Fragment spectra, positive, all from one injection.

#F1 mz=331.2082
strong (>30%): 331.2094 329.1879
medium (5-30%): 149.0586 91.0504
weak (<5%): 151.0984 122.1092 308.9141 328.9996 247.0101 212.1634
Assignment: The ion is C15H32NaO6+. This ion alone may not settle the call. Eluted at 3.0 min.

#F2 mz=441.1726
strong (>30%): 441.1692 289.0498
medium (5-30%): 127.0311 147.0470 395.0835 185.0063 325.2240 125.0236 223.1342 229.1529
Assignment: Best ion formula, uncertain: C19H30NaO10+. Eluted at 2.5 min.

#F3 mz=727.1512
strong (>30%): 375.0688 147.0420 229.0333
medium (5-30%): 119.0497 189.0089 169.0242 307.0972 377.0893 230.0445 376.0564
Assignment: Best ion formula, uncertain: C32H32NaO18+. This scan alone may not settle the call. Eluted at 2.8 min.
Assigned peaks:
- 119.0497: C8H7O+
- 147.0420: C7H8NaO2+
- 169.0242: C9H6NaO2+
- 229.0333: C9H9O7+

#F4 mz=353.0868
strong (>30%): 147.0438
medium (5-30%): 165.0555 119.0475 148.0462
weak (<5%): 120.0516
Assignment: Best ion formula, uncertain: C16H17O9+. Eluted at 2.9 min.
Assigned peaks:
- 119.0475: C8H7O+
- 147.0438: C9H7O2+
- 165.0555: C9H9O3+

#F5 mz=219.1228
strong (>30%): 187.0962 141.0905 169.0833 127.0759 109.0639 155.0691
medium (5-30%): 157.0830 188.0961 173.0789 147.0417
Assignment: Ion C10H19O5+, likely [M+H]+ of C10H18O5; structure open. This scan alone may not settle the call. Eluted at 2.8 min.
Assigned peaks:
- 109.0639: C7H9O+
- 127.0759: C7H11O2+ (loss of C3H8O3)
- 141.0905: C8H13O2+ (loss of C2H6O3)
- 155.0691: C8H11O3+ (loss of C2H8O2)
- 173.0789: C8H13O4+ (loss of C2H6O)
- 187.0962: C9H15O4+ (loss of CH4O)

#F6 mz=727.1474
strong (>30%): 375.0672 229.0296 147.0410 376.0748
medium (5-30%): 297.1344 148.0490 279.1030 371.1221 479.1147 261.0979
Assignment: Best ion formula, uncertain: C32H32NaO18+. This scan alone may not settle the call. Eluted at 2.8 min.
Assigned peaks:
- 147.0410: C7H8NaO2+
- 261.0979: C11H17O7+
- 297.1344: C15H21O6+
- 371.1221: C22H20NaO4+

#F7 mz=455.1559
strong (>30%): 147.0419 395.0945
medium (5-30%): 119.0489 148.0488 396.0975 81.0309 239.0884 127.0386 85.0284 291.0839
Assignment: Best ion formula, uncertain: C21H27O11+. Some main peaks are unassigned, so the spectrum may be mixed. Eluted at 3.0 min.

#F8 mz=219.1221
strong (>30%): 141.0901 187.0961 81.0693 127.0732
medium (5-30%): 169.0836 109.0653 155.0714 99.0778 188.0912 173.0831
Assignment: Ion C10H19O5+, likely [M+H]+ of C10H18O5; structure open. This scan alone may not settle the call. Eluted at 2.8 min.
Assigned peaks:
- 81.0693: C6H9+
- 109.0653: C7H9O+
- 141.0901: C8H13O2+ (loss of C2H6O3)
- 187.0961: C9H15O4+ (loss of CH4O)

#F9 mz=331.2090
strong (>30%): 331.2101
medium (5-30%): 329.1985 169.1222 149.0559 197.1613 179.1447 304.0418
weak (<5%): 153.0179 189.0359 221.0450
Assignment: Best ion formula, uncertain: C15H32NaO6+. This ion alone may not settle the call. Eluted at 3.0 min.

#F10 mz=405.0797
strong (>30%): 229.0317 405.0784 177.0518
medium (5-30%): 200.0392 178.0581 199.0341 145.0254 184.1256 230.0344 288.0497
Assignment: Ion C17H18NaO10+, likely [M+Na]+ of C17H18O10; structure open. This scan alone may not settle the call. Eluted at 3.0 min.
Assigned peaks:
- 145.0254: C7H6NaO2+
- 177.0518: C8H10NaO3+
- 405.0784: C17H18NaO10+ precursor
Structure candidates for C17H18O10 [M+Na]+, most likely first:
- COC(=O)C(O)C1OC(=O)C(O)C1OC(=O)C=Cc1ccc(O)c(OC)c1 9%
- COC(=O)C(CC(=O)O)C(OC(=O)C=Cc1ccc(O)c(OC)c1)C(=O)O (in silico) 7%
- something else 84%

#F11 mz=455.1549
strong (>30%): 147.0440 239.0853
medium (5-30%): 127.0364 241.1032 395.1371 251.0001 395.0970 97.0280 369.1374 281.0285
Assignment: Best ion formula, uncertain: C21H27O11+. Eluted at 2.9 min.
Assigned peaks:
- 97.0280: C5H5O2+
- 147.0440: C9H7O2+
- 239.0853: C19H11+
- 281.0285: C12H9O8+
- 395.0970: C18H19O10+ (loss of C3H8O)

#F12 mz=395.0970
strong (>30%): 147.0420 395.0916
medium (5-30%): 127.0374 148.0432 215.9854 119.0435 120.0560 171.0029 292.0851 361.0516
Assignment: Best ion formula, uncertain: C18H19O10+. Possibly formed in the source. Some main peaks are unassigned, so the spectrum may be mixed. Eluted at 3.0 min.

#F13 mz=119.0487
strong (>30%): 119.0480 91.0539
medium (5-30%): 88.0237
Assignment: Ion C8H7O+, likely [M+H]+ of C8H6O; structure open. This scan alone may not settle the call. Eluted at 2.9 min.
Assigned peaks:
- 91.0539: C7H7+ (loss of CO)
- 119.0480: C8H7O+ precursor
Structure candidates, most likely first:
- Phenylacetic acid, O=C(O)Cc1ccccc1 as [M+H-H2O]+ 15%
- 2-methylbicyclo[4.1.0]hepta-1,3,5-trien-7-one, Cc1cccc2c(=O)c12 as [M+H]+ 3%
- something else 82%

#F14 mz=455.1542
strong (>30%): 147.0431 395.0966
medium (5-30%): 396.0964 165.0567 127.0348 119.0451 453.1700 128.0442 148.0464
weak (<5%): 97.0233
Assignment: Best ion formula, uncertain: C21H27O11+. This scan alone may not settle the call. Eluted at 3.0 min.
Assigned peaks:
- 147.0431: C9H7O2+
- 395.0966: C18H19O10+ (loss of C3H8O)

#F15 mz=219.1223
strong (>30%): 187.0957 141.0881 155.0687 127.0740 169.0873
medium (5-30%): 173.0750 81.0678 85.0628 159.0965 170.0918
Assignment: The ion is C10H19O5+. This scan alone may not settle the call. Eluted at 2.8 min.

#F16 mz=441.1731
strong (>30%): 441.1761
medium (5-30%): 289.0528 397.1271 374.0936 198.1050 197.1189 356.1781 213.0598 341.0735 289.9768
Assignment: Best ion formula, uncertain: C19H30NaO10+. This scan alone may not settle the call. Eluted at 2.6 min.

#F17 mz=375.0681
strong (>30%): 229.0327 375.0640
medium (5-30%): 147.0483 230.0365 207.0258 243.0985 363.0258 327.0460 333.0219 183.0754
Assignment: Best ion formula, uncertain: C16H16NaO9+. This scan alone may not settle the call. Eluted at 2.8 min.
Assigned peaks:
- 207.0258: C8H8NaO5+
- 243.0985: C13H16NaO3+
- 327.0460: C15H12NaO7+ (loss of CH4O2)
- 333.0219: C13H10NaO9+ (loss of C3H6)
- 375.0640: C16H16NaO9+ precursor
Structure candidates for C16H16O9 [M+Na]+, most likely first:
- COC(=O)CC(C(=O)O)C(OC(=O)C=Cc1ccc(O)cc1)C(=O)O 21%
- something else 79%

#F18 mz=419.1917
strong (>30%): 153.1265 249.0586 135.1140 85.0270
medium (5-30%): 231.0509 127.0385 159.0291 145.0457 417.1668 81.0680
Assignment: Ion C19H31O10+, likely [M+H]+ of C19H30O10; structure open. Eluted at 2.6 min.
Assigned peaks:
- 85.0270: C4H5O2+
- 127.0385: C6H7O3+
- 153.1265: C10H17O+
- 159.0291: C6H7O5+
- 231.0509: C9H11O7+
- 249.0586: C9H13O8+
Structure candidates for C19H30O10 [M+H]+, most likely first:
- CC(C)C1=CC(OC2OC(COC(=O)CC(=O)O)C(O)C(O)C2O)C(C)(O)CC1 27%
- CC(C)C1=C(OC2OC(COC(=O)CC(=O)O)C(O)C(O)C2O)CC(C)(O)CC1 5%
- something else 68%

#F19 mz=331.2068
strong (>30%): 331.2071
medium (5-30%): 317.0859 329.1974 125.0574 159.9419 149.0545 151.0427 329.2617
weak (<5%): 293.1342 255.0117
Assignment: Best ion formula, uncertain: C15H32NaO6+. This ion alone may not settle the call. Eluted at 3.0 min.

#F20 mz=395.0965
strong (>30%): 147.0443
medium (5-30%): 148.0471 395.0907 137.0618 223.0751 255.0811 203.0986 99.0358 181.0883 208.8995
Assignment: Ion C18H19O10+, likely [M+H-H2O]+ of C18H20O11; structure open. This scan alone may not settle the call. Eluted at 3.0 min.
Assigned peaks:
- 147.0443: C9H7O2+
- 223.0751: C15H11O2+

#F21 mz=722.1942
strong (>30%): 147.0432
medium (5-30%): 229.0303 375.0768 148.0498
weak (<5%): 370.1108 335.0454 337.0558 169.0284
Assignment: Ion C32H36NO18+, likely [2M+NH4]+ of C16H16O9; structure open. This ion alone may not settle the call. Eluted at 2.9 min.
Assigned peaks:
- 147.0432: C9H7O2+

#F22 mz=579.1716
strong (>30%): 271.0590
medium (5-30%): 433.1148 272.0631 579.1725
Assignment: Tentatively Isorhoifolin, CC1OC(OCC2OC(Oc3cc(O)c4c(=O)cc(-c5ccc(O)cc5)oc4c3)C(O)C(O)C2O)C(O)C(O)C1O or a related isomer (C27H30O14, [M+H]+). Eluted at 2.6 min.
Assigned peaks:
- 271.0590: C15H11O5+
- 433.1148: C21H21O10+
- 579.1725: C27H31O14+ precursor
Structure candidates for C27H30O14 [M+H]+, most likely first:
- Isorhoifolin, CC1OC(OCC2OC(Oc3cc(O)c4c(=O)cc(-c5ccc(O)cc5)oc4c3)C(O)C(O)C2O)C(O)C(O)C1O 67%
- something else 33%

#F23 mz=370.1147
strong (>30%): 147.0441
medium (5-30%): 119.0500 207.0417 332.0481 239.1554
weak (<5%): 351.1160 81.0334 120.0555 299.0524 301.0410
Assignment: Ion C16H20NO9+, likely [M+NH4]+ of C16H16O9; structure open. This scan alone may not settle the call. Eluted at 2.8 min.
Assigned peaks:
- 81.0334: C5H5O+
- 119.0500: C8H7O+
- 147.0441: C9H7O2+
- 299.0524: C16H11O6+ (loss of H9NO3)
Structure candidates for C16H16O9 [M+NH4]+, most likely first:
- COC(=O)CC(C(=O)O)C(OC(=O)C=Cc1ccc(O)cc1)C(=O)O 10%
- COC(=O)C(CC(=O)O)C(OC(=O)C=Cc1ccc(O)cc1)C(=O)O (in silico) 3%
- something else 87%

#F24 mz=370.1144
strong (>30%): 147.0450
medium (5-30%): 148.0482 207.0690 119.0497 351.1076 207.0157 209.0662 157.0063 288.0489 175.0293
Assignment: Best ion formula, uncertain: C16H20NO9+. Eluted at 2.8 min.
Assigned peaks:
- 119.0497: C8H7O+
- 147.0450: C9H7O2+
- 209.0662: C7H13O7+
- 288.0489: C14H10NO6+ (loss of C2H10O3)

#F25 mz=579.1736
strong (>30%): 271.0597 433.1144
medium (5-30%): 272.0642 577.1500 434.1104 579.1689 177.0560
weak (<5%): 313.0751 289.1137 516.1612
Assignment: Tentatively Isorhoifolin, CC1OC(OCC2OC(Oc3cc(O)c4c(=O)cc(-c5ccc(O)cc5)oc4c3)C(O)C(O)C2O)C(O)C(O)C1O or a related isomer (C27H30O14, [M+H]+). Eluted at 2.5 min.
Assigned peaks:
- 271.0597: C15H11O5+
- 289.1137: C9H21O10+
- 313.0751: C10H17O11+
- 433.1144: C21H21O10+
- 579.1689: C27H31O14+ precursor
Structure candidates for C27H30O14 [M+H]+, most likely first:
- Isorhoifolin, CC1OC(OCC2OC(Oc3cc(O)c4c(=O)cc(-c5ccc(O)cc5)oc4c3)C(O)C(O)C2O)C(O)C(O)C1O 63%
- something else 37%

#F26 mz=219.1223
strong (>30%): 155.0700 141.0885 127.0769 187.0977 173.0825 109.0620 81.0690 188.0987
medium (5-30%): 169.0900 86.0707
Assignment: The ion is C10H19O5+. This scan alone may not settle the call. Eluted at 2.8 min.

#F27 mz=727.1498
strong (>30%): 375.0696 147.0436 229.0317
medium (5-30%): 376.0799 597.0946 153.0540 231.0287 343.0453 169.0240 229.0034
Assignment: Best ion formula, uncertain: C32H32NaO18+. This scan alone may not settle the call. Eluted at 2.9 min.
Assigned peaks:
- 147.0436: C9H7O2+
- 153.0540: C8H9O3+
- 231.0287: C12H7O5+

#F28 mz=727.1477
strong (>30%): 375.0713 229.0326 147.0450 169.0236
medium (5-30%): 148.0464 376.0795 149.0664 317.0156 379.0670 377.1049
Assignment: Best ion formula, uncertain: C32H32NaO18+. This scan alone may not settle the call. Eluted at 2.8 min.
Assigned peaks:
- 317.0156: C11H9O11+
- 379.0670: C17H15O10+

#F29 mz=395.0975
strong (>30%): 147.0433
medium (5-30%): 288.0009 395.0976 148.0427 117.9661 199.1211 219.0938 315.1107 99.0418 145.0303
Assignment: Ion C18H19O10+, likely [M+H-H2O]+ of C18H20O11; structure open. This scan alone may not settle the call. Eluted at 3.0 min.
Assigned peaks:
- 147.0433: C9H7O2+
- 395.0976: C18H19O10+ precursor

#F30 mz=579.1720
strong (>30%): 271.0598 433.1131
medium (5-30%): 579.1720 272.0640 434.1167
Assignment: Tentatively Isorhoifolin, CC1OC(OCC2OC(Oc3cc(O)c4c(=O)cc(-c5ccc(O)cc5)oc4c3)C(O)C(O)C2O)C(O)C(O)C1O or a related isomer (C27H30O14, [M+H]+). Eluted at 2.7 min.
Assigned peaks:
- 271.0598: C15H11O5+
- 433.1131: C21H21O10+
- 579.1720: C27H31O14+ precursor
Structure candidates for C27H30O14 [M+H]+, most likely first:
- Isorhoifolin, CC1OC(OCC2OC(Oc3cc(O)c4c(=O)cc(-c5ccc(O)cc5)oc4c3)C(O)C(O)C2O)C(O)C(O)C1O 68%
- something else 32%

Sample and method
Source: Citrus medica
Mass spectrometer: maXis 4G
Material: leaf
Strain: Citron
Extract: ethanol
Title: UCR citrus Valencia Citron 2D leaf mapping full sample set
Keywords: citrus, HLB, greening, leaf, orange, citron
